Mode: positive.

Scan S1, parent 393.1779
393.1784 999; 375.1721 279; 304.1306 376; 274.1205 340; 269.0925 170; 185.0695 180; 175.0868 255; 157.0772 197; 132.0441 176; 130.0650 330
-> By mass alone: 130.0650 C9H8N+. RT 1.8 min.

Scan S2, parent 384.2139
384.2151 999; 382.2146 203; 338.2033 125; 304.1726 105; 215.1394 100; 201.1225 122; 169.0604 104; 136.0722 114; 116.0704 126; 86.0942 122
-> By mass alone: 169.0604 C7H9N2O3+, 116.0704 C5H10NO2+. RT 2.3 min.

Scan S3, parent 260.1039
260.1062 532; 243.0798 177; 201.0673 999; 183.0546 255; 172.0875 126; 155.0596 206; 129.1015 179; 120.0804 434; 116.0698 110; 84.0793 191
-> Candidate ion formulas, none certain: C13H14N3O3+ (score 0.96, explains 57%). If right, neutral C13H13N3O3, [M+H]+. If C13H14N3O3+: fragments: 201.0673 C11H9N2O2+, 183.0546 C11H7N2O+, 172.0875 C10H10N3+, 155.0596 C10H7N2+, 120.0804 C8H10N+, 116.0698 C5H10NO2+. RT 2.3 min.

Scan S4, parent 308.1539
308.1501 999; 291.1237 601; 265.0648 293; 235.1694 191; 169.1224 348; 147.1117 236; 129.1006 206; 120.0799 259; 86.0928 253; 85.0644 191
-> Unknown. RT 2.5 min.

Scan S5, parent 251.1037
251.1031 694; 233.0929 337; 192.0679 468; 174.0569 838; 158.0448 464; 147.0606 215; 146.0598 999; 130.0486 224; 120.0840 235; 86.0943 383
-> Composition C12H15N2O4+; not identified further. This scan alone may not settle the call. RT 2.5 min.

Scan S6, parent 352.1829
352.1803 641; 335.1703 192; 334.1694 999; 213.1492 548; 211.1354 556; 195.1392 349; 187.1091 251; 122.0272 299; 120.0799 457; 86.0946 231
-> Unassigned. RT 2.5 min.

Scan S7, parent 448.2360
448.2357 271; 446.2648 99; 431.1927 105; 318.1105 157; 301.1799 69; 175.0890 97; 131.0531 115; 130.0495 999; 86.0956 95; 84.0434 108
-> By mass alone: 130.0495 C5H8NO3+, 86.0956 C5H12N+. RT 2.6 min.

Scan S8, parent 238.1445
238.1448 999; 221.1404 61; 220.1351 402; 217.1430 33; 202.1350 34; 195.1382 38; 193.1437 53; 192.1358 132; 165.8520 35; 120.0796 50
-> Composition C13H20NO3+; not identified further. RT 2.6 min.

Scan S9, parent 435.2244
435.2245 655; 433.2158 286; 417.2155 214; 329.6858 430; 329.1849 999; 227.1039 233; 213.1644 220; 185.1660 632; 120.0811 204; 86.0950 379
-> By mass alone: 120.0811 C8H10N+. RT 2.6 min.

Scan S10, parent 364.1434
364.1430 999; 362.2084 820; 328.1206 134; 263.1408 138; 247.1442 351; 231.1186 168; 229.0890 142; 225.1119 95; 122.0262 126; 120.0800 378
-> Ion formula probably C18H23ClN3O3+. This spectrum alone may not be enough to confirm it. RT 2.7 min.

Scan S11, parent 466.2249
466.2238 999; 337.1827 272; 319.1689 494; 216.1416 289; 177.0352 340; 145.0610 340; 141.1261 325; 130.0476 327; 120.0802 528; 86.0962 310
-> Mass differences fit C5H7NO3 to 337.1827. By mass alone: 120.0802 C8H10N+, 86.0962 C5H12N+. RT 2.8 min.

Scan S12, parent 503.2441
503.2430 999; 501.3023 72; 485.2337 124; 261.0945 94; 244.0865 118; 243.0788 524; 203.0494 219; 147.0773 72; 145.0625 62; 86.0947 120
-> Mass differences fit H2O to 485.2337. Candidate ion formulas, none certain: C23H39N2O8S+ (score 0.27, explains 70%). RT 2.9 min.

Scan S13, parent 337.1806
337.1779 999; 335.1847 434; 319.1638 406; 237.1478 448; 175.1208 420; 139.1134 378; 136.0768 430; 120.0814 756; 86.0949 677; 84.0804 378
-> By mass alone: 136.0768 C8H10NO+, 120.0814 C8H10N+, 84.0804 C5H10N+. RT 2.9 min.

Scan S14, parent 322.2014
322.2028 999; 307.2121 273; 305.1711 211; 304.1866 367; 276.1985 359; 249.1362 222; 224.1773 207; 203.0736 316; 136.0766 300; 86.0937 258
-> Ion formula probably C18H28NO4+. Much of the strong signal is not assigned to this ion. RT 3.3 min.

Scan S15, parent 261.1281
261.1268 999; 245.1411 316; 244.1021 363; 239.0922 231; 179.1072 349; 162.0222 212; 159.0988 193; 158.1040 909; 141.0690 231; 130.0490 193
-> Mass differences fit NH3 to 244.1021. RT 3.4 min.

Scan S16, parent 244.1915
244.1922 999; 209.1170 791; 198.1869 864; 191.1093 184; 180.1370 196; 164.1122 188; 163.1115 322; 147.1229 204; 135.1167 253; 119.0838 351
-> Composition C13H26NO3+; not identified further. RT 3.4 min.

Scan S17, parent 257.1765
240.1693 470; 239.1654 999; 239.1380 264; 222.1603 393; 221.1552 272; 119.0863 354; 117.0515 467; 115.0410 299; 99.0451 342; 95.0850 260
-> Mass differences fit H2O to 239.1654, 2 H2O to 221.1552. By mass alone: 99.0451 C5H7O2+, 95.0850 C7H11+. RT 3.5 min.

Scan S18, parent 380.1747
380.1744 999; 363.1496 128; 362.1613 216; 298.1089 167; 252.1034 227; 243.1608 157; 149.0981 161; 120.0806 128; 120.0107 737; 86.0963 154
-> By mass alone: 120.0806 C8H10N+, 86.0963 C5H12N+. RT 3.5 min.

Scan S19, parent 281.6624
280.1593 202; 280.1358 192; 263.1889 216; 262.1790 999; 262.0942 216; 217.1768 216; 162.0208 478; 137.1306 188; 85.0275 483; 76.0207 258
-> Unassigned. RT 3.6 min.

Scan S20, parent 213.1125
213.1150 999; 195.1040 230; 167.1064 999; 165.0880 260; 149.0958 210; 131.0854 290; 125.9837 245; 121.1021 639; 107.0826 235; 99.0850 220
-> Mass differences fit CH2O2 to 167.1064, CH2O2 + H2O to 149.0958. Candidate ion formulas, none certain: C11H17O4+ (score 0.83, explains 33%). If right, neutral C11H16O4, [M+H]+. If C11H17O4+: fragments: 167.1064 C10H15O2+, 149.0958 C10H13O+, 131.0854 C10H11+, 121.1021 C9H13+. RT 3.6 min.

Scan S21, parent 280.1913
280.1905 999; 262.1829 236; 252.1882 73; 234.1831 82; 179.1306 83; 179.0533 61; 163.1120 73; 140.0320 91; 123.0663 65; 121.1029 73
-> Ion formula probably C16H26NO3+. This scan alone may not settle the call. RT 3.6 min.

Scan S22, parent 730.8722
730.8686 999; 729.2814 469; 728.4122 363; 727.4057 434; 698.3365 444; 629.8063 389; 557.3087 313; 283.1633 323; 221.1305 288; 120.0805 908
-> By mass alone: 120.0805 C8H10N+. RT 3.6 min.

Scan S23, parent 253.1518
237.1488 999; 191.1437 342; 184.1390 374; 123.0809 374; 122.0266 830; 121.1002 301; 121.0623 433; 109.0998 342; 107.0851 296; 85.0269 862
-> Unassigned. RT 3.6 min.

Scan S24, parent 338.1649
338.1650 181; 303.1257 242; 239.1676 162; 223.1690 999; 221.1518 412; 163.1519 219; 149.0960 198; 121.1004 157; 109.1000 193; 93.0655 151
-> Mass differences fit H2O + NH3 to 303.1257. RT 3.7 min.

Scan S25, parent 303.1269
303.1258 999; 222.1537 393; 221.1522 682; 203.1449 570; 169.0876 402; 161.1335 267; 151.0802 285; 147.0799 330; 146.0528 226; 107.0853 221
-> By mass alone: 161.1335 C12H17+, 107.0853 C8H11+. RT 3.8 min.

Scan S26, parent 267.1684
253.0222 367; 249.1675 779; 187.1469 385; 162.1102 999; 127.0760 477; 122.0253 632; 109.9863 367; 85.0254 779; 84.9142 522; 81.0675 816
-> By mass alone: 127.0760 C7H11O2+. RT 3.8 min.

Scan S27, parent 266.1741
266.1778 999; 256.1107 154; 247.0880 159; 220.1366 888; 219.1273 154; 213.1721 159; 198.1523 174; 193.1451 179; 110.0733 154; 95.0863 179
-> By mass alone: 95.0863 C7H11+. RT 3.9 min.

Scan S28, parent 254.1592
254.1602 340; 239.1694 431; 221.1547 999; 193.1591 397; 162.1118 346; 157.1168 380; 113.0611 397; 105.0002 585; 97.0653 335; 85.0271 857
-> By mass alone: 97.0653 C6H9O+. RT 3.9 min.

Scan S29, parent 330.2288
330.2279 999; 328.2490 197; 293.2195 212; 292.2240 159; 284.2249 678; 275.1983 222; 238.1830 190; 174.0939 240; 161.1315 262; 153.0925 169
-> Ion formula probably C17H32NO5+. RT 4.0 min.

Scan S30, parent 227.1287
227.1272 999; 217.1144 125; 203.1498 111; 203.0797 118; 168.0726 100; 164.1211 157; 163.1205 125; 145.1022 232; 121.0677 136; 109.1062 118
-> No annotation. RT 4.1 min.

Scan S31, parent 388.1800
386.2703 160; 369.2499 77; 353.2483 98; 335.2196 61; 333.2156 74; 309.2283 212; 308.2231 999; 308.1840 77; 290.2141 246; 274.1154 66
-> Ion C18H30NO6S+, likely [M+H]+ of C18H29NO6S; structure open. RT 4.2 min.
Peak assignments: 308.1840 = C17H26NO4+ (loss of CH4O2S) | 308.2231 = C18H30NO3+ (loss of SO3)

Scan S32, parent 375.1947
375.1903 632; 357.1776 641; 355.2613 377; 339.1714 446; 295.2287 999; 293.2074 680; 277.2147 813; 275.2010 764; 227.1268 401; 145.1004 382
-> Mass differences fit 2 H2O to 339.1714, HPO3 to 295.2287. RT 4.2 min.

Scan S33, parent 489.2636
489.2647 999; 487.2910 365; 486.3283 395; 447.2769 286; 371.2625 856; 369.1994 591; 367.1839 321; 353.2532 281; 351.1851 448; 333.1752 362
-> Unknown. RT 4.5 min.

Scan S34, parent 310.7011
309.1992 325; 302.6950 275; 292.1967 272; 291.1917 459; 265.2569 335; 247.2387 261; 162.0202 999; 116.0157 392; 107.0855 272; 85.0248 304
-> By mass alone: 107.0855 C8H11+. RT 4.8 min.

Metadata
Source: Mus musculus
Instrument: maXis
Study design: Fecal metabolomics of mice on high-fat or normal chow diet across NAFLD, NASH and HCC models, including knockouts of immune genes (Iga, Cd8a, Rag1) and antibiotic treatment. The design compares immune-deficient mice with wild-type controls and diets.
This injection: material: feces; health: obese no IgA; antibiotics: none; strain: C57Bl/6; extract: ethanol-water (9:1); time: 11 months; method: reverse phase C18, ESI positive, maXis Impact HD; genotype: Iga knockout; treatment: high-fat diet
Dataset: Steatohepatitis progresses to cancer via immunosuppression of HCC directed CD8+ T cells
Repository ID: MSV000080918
